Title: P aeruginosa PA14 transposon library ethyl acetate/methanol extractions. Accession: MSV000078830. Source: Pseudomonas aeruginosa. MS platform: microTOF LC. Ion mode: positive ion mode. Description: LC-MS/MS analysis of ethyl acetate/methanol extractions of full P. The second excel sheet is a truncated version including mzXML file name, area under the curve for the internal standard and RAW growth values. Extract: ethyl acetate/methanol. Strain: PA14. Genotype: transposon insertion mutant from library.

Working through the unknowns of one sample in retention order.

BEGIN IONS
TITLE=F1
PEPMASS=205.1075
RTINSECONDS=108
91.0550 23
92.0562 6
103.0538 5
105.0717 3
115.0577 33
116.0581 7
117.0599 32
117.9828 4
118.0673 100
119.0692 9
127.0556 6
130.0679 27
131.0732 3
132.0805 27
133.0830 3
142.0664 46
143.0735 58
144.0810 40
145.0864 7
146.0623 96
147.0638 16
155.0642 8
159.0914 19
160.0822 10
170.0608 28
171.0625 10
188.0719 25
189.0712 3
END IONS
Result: Reads as calcium adduct ion (CaC6H19N3O2+). Estimated probability 0.71.

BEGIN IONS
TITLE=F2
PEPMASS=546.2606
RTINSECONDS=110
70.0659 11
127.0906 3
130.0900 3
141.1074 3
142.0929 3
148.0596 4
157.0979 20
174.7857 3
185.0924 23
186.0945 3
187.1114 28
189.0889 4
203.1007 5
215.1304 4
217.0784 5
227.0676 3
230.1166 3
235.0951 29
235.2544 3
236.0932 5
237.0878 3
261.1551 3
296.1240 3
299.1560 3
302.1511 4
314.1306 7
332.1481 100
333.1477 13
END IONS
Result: Ion formula probably C23H40N5O8S+. This spectrum alone may not be enough to confirm it. Estimated probability 0.72.
Fragment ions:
187.1114 C13H15O+
185.0924 C8H13N2O3+
157.0979 C7H13N2O2+
70.0659 C4H8N+

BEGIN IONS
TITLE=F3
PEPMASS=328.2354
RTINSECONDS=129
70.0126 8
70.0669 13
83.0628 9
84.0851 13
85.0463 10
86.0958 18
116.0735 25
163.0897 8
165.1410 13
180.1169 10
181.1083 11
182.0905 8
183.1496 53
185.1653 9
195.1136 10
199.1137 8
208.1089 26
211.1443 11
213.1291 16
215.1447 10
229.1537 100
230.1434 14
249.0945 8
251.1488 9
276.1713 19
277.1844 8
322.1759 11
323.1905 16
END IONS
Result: Ion formula probably C14H34NO7+. This spectrum alone may not be enough to confirm it. Some main peaks are unassigned, so the spectrum may be mixed.

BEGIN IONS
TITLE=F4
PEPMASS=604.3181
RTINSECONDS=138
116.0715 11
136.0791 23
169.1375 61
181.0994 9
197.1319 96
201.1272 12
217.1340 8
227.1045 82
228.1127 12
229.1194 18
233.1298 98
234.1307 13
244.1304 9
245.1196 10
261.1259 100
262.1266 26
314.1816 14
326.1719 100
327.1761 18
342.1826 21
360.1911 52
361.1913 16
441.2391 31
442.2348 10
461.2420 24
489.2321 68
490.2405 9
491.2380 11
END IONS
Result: [M+H]+ of C29H42N6O8; probably CC(C)C(N)C(=O)N1CCCC1C(=O)NC(Cc1ccc(O)cc1)C(=O)N1CCCC1C(=O)NC(CCC(N)=O)C(=O)O or a near isomer. Likely class: Polypeptides. What was isolated is the M+1 isotope of that ion. Estimated probability 0.71.

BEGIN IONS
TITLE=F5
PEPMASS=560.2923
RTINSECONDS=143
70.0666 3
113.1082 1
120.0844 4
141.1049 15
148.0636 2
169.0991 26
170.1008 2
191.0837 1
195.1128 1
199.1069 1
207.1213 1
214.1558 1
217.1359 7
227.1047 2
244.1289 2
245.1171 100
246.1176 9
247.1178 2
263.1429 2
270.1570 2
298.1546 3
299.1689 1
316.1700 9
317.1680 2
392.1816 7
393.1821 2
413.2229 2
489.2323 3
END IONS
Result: Likely formula C24H41N5O10 ([M+H]+, ion C24H42N5O10+). Likely class: Polypeptides. A better scan would help confirm this. Estimated probability 0.81.
Structure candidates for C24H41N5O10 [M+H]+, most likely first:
CCC(C)C(NC(=O)C(CCC(=O)O)NC(=O)C(N)C(C)O)C(=O)N1CCCC1C(=O)NC(C(=O)O)C(C)O (in silico): 0.10
CC(C)CC(NC(=O)C(CCC(=O)O)NC(=O)C(N)C(C)O)C(=O)N1CCCC1C(=O)NC(C(=O)O)C(C)O (in silico): 0.06
something else: 0.84
Fragment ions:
316.1700 C10H26N3O8+
245.1171 C15H17O3+
217.1359 C13H17N2O+
169.0991 C8H13N2O2+

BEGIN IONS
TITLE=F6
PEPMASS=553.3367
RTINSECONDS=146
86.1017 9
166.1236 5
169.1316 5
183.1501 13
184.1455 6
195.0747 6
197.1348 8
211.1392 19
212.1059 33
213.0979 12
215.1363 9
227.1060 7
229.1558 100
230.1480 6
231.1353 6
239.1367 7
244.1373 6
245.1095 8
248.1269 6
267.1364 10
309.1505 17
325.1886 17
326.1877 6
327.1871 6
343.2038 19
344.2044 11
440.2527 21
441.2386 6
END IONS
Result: Likely formula C26H44N6O7 ([M+H]+, ion C26H45N6O7+). A better scan would help confirm this. Estimated probability 0.78.
Structure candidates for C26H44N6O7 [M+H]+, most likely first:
CC(C)CC(N)C(=O)N1CCCC1C(=O)NC(C(=O)N1CCCC1C(=O)NC(CCC(N)=O)C(=O)O)C(C)C: 0.30
CCC(C)C(N)C(=O)N1CCCC1C(=O)NC(C(=O)N1CCCC1C(=O)NC(CCC(N)=O)C(=O)O)C(C)C (in silico): 0.04
something else: 0.66
Fragment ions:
327.1871 C11H27N4O7+
325.1886 C15H25N4O4+
309.1505 C9H21N6O6+
230.1480 C10H20N3O3+
229.1558 C11H21N2O3+
212.1059 C14H14NO+
211.1392 C6H19N4O4+
184.1455 C9H18N3O+
183.1501 C10H19N2O+
166.1236 C10H16NO+

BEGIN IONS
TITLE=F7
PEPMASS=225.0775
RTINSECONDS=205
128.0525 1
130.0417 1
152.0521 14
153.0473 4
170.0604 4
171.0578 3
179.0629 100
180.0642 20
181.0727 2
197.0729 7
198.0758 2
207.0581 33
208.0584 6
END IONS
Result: Ion formula probably C12H9N4O+. Some main peaks are unassigned, so the spectrum may be mixed.

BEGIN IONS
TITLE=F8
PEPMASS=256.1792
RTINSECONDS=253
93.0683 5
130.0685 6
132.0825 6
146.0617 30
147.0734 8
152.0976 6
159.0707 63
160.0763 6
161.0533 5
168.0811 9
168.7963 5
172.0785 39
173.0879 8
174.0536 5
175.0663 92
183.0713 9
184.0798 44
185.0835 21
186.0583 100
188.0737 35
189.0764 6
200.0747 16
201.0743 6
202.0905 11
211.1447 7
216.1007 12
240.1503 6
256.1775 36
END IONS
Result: Reads as calcium adduct ion (CaC12H28N2O+). A better scan would help confirm this. Estimated probability 0.78.

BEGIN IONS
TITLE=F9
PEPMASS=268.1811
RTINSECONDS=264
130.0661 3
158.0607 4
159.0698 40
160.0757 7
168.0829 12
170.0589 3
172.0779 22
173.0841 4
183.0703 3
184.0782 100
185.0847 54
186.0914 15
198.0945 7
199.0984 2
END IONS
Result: Reads as calcium adduct ion (CaC13H28N2O+). Estimated probability 0.77.

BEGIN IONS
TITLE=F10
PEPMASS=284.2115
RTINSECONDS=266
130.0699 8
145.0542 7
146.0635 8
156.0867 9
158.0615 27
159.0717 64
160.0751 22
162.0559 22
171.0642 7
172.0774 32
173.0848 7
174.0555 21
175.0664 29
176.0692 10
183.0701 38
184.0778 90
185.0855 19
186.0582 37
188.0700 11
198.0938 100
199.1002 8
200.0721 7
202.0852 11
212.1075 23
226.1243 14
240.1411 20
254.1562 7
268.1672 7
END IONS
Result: Reads as calcium adduct ion (CaC14H32N2O+). Estimated probability 0.91.

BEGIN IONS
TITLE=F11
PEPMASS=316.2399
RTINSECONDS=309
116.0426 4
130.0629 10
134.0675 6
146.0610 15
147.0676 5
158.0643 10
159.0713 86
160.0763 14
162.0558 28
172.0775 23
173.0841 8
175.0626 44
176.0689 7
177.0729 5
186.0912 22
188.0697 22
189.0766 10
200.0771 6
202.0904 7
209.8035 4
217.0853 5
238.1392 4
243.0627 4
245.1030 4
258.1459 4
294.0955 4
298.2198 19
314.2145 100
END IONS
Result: Reads as magnesium adduct ion (MgC16H33N2ONa+). Estimated probability 0.55.

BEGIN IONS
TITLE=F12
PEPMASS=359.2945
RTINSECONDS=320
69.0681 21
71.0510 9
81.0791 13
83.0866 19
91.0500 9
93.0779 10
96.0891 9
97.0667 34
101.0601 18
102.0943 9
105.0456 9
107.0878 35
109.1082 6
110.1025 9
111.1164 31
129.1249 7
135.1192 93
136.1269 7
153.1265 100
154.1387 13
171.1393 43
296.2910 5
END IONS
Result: Ion formula probably C24H39O2+. Estimated probability 0.66.
Fragment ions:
171.1393 C10H19O2+
153.1265 C10H17O+
111.1164 C8H15+
101.0601 C5H9O2+
83.0866 C6H11+
71.0510 C4H7O+
69.0681 C5H9+

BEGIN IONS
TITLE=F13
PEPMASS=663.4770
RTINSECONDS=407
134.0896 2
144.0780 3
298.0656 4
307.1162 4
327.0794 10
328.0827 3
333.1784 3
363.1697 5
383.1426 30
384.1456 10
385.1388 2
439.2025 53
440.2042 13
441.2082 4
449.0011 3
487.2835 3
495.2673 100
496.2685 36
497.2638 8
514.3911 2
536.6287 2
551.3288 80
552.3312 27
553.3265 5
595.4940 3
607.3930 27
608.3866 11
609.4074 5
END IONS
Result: Ion formula probably C37H68NaO8+. This spectrum alone may not be enough to confirm it. Some main peaks are unassigned, so the spectrum may be mixed.
